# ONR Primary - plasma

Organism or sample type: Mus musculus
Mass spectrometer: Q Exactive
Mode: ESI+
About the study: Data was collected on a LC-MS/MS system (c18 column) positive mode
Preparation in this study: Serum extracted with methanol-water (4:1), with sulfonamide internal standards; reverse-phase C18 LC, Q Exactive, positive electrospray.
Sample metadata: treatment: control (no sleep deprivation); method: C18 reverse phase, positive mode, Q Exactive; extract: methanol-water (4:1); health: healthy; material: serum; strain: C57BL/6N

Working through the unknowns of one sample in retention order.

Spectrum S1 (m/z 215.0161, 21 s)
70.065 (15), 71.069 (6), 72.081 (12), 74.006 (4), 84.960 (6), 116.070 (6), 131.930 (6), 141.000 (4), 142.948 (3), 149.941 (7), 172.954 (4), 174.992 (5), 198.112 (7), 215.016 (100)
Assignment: Formula: undetermined. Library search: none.

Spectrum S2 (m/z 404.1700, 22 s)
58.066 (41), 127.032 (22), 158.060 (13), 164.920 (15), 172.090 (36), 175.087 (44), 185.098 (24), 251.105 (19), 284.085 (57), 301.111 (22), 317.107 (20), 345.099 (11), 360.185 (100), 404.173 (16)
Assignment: Small ions: 58.066 C3H8N+. Formula: undetermined. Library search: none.

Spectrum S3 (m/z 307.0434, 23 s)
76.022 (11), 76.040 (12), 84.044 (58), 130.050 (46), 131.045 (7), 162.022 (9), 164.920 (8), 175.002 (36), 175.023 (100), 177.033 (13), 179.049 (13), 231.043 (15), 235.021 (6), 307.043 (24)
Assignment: Neutral losses: C5H8O4 to 175.002. Small ions: 130.050 C5H8NO3+, 84.044 C4H6NO+, 76.040 C2H6NO2+. Ranked ion formulas (unconfirmed): C8H12N4O7P+, score 0.41. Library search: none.

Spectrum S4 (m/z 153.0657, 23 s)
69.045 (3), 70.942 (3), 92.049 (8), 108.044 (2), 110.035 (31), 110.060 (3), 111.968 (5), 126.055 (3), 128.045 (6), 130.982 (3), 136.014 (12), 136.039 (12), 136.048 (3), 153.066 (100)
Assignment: Likely formula C7H8N2O2 ([M+H]+, ion C7H9N2O2+).

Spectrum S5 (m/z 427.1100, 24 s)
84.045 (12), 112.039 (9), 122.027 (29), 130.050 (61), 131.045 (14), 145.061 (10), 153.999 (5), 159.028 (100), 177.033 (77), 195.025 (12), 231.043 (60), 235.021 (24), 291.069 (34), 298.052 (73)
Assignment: Small ions: 145.061 C5H9N2O3+, 130.050 C5H8NO3+, 112.039 C5H6NO2+, 84.045 C4H6NO+. Ranked ion formulas (unconfirmed): C17H23N4O5S2+, score 0.37. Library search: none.

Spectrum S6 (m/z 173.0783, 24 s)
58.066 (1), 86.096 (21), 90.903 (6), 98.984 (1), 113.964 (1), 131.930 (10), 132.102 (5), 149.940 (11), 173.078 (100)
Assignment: Formula: undetermined. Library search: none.

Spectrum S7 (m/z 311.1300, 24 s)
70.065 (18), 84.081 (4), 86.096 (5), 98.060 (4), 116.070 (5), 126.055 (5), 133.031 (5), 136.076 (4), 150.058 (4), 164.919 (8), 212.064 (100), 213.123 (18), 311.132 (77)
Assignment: Small ions: 86.096 C5H12N+, 70.065 C4H8N+. Formula: undetermined. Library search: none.

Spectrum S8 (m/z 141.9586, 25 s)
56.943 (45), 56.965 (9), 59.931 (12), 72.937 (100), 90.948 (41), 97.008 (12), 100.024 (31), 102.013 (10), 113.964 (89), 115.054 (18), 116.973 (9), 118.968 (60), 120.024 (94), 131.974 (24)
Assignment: Likely inorganic or metal-containing ion. Confidence 0.80.
